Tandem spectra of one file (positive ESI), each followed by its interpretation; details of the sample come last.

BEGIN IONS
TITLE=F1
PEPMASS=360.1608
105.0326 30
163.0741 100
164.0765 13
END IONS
Best ion formula, uncertain: C16H26NO8+. This scan alone may not settle the call. Retention time: 0.9 min.

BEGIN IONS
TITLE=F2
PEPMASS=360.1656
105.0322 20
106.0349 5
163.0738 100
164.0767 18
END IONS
Best ion formula, uncertain: C16H26NO8+. This scan alone may not settle the call. Retention time: 1.9 min.

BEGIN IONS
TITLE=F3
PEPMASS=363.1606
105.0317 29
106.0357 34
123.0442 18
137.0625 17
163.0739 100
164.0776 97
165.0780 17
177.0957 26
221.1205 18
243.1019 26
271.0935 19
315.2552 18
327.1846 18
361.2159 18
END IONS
Best ion formula, uncertain: C20H24FO5+. This scan alone may not settle the call. Some main peaks are unassigned, so the spectrum may be mixed. Retention time: 2.9 min.

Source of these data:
Species: Homo sapiens
Instrument: maXis
Study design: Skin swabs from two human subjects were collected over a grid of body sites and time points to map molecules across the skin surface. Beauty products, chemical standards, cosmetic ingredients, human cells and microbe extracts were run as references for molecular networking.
Material: skin swab
Study: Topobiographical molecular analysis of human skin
